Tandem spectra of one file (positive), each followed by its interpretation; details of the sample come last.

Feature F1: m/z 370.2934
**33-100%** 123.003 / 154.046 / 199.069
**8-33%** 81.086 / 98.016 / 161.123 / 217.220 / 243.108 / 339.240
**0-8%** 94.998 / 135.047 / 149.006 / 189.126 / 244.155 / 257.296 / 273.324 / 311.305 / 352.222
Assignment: Best ion formula, uncertain: C21H40NO4+. Much of the strong signal is not assigned to this ion. RT = 992 s

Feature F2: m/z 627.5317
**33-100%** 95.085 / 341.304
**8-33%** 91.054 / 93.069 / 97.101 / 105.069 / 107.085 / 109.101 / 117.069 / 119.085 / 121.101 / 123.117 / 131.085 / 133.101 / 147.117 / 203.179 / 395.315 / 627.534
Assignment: Best ion formula, uncertain: C41H71O4+. RT = 994 s.
Peak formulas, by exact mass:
- 91.054: C7H7+
- 93.069: C7H9+
- 95.085: C7H11+
- 97.101: C7H13+
- 105.069: C8H9+
- 107.085: C8H11+
- 109.101: C8H13+
- 117.069: C9H9+
- 119.085: C9H11+
- 121.101: C9H13+
- 123.117: C9H15+
- 131.085: C10H11+
- 133.101: C10H13+
- 147.117: C11H15+
- 203.179: C15H23+
- 341.304: C21H41O3+
- 395.315: C24H43O4+
- 627.534: precursor

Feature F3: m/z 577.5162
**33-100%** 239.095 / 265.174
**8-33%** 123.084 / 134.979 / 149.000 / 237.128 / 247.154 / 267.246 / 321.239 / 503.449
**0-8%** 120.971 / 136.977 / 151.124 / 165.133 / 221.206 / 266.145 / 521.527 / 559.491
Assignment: The ion is C37H69O4+. This scan alone may not settle the call. RT = 995 s

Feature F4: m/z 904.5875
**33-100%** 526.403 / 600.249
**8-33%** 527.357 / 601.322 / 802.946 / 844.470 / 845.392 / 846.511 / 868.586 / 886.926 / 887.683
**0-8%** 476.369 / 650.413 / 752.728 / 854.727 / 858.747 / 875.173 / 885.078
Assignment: Best ion formula, uncertain: C47H87NO13P+. Much of the strong signal is not assigned to this ion. RT = 997 s

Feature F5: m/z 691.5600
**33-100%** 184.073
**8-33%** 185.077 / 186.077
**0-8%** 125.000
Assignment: Likely inorganic or metal-containing ion. This scan alone may not settle the call. Estimated probability 0.73. RT = 1011 s

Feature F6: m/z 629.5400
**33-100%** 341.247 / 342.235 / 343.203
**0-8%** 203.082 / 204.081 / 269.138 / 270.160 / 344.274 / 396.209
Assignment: Best ion formula, uncertain: C41H71O4+. The selected precursor is its M+2 isotope peak. RT = 1012 s

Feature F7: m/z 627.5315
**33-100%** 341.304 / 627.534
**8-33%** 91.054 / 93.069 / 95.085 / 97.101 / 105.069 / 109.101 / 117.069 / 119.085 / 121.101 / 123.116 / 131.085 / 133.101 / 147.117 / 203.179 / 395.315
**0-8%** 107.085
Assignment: Best ion formula, uncertain: C41H71O4+. RT = 1014 s.
Peak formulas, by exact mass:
- 91.054: C7H7+
- 93.069: C7H9+
- 95.085: C7H11+
- 97.101: C7H13+
- 105.069: C8H9+
- 107.085: C8H11+
- 109.101: C8H13+
- 117.069: C9H9+
- 119.085: C9H11+
- 121.101: C9H13+
- 123.116: C9H15+
- 131.085: C10H11+
- 133.101: C10H13+
- 147.117: C11H15+
- 203.179: C15H23+
- 341.304: C21H41O3+
- 395.315: C24H43O4+
- 627.534: precursor

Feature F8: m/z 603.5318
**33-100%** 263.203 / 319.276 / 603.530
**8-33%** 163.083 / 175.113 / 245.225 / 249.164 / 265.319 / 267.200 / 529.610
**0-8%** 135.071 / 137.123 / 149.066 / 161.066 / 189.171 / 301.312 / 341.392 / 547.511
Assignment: The ion is C39H71O4+. This scan alone may not settle the call. RT = 1018 s

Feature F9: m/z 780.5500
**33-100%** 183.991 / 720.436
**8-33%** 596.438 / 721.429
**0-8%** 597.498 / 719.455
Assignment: Best ion formula, uncertain: C44H79NO8P+. Likely class: Glycerophospholipids. This scan alone may not settle the call. Estimated probability 0.80. RT = 1038 s.
Peak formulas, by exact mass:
- 183.991: C7H5O4P+•

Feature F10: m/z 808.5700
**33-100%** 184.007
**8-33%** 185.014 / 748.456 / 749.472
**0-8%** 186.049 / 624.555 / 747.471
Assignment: Best ion formula, uncertain: C46H81NO8P+. The selected precursor is its M+2 isotope peak. Estimated probability 0.55. RT = 1045 s

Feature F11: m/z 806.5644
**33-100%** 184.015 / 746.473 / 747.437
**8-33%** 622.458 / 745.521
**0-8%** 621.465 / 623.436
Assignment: Best ion formula, uncertain: C46H81NO8P+. This scan alone may not settle the call. Much of the strong signal is not assigned to this ion. RT = 1049 s

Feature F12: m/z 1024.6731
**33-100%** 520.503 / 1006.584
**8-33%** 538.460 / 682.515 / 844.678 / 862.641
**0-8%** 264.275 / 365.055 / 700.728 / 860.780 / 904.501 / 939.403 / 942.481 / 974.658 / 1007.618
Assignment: Best ion formula, uncertain: C52H98NO18+. Much of the strong signal is not assigned to this ion. RT = 1050 s

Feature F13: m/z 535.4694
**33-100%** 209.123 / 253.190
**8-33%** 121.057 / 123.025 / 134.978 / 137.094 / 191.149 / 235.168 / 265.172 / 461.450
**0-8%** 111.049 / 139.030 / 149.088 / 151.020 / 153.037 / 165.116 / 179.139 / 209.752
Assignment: The ion is C34H63O4+. This scan alone may not settle the call. Much of the strong signal is not assigned to this ion. RT = 1061 s

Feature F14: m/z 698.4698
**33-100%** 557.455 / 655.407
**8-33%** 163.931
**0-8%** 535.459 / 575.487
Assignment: The ion is C36H70NNaO8P+. This scan alone may not settle the call. Much of the strong signal is not assigned to this ion. RT = 1063 s

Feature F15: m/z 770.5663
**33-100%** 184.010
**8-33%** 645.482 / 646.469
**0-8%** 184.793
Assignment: Best ion formula, uncertain: C43H81NO8P+. This scan alone may not settle the call. RT = 1070 s

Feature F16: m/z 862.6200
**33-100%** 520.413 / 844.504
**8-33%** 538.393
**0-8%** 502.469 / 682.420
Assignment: The ion is C46H88NO13+. This scan alone may not settle the call. Much of the strong signal is not assigned to this ion. RT = 1079 s

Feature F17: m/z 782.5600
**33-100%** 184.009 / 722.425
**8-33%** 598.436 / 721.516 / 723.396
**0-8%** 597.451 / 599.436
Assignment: Best ion formula, uncertain: C42H82NNaO8P+. This scan alone may not settle the call. Much of the strong signal is not assigned to this ion. RT = 1128 s

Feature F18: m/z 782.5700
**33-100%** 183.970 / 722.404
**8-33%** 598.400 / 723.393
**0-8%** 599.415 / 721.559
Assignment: Best ion formula, uncertain: C44H81NO8P+. This scan alone may not settle the call. Much of the strong signal is not assigned to this ion. RT = 1138 s

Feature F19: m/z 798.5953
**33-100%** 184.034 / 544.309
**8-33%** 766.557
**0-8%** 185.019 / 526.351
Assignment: The ion is C45H85NO8P+. This scan alone may not settle the call. Much of the strong signal is not assigned to this ion. RT = 1141 s

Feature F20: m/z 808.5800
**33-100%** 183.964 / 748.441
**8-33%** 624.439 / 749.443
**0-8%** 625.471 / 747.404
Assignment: A weak lead: PC 38:5, C46H82NO8P, [M+H]+. Estimated probability 0.65. RT = 1160 s.
Peak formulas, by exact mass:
- 183.964: C2H3NO7P+
- 624.439: C35H63NO6P+

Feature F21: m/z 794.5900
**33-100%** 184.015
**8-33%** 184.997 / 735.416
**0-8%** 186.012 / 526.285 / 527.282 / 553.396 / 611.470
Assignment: Best ion formula, uncertain: C46H83NO7P+. The selected precursor is its M+2 isotope peak. Estimated probability 0.52. RT = 1172 s

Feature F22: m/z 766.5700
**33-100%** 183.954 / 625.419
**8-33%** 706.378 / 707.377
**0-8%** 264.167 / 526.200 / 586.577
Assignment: A weak lead: PC 36:3, C44H82NO8P, [M+H-H2O]+. Estimated probability 0.61. RT = 1174 s.
Peak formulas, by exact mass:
- 625.419: C35H62O7P+

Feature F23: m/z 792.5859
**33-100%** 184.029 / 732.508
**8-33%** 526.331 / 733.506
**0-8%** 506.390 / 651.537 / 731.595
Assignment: Best ion formula, uncertain: C46H83NO7P+. RT = 1176 s

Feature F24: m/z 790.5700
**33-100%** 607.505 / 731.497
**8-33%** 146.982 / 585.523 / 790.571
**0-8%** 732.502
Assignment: Likely formula C44H82NO7P ([M+Na]+, ion C44H82NNaO7P+). Likely class: Glycerophospholipids. Estimated probability 0.74. RT = 1179 s.
Peak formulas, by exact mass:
- 146.982: C2H5NaO4P+
- 585.523: C39H69O3+
- 731.497: C41H73NaO7P+ (C3H9N lost)
- 790.571: precursor

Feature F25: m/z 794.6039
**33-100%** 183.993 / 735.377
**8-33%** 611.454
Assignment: Best ion formula, uncertain: C46H85NO7P+. This scan alone may not settle the call. Estimated probability 0.54. RT = 1180 s.
Peak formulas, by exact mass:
- 183.993: C7H5O4P+•

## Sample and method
Source: Homo sapiens
MS platform: LTQ Velos ETD
Sample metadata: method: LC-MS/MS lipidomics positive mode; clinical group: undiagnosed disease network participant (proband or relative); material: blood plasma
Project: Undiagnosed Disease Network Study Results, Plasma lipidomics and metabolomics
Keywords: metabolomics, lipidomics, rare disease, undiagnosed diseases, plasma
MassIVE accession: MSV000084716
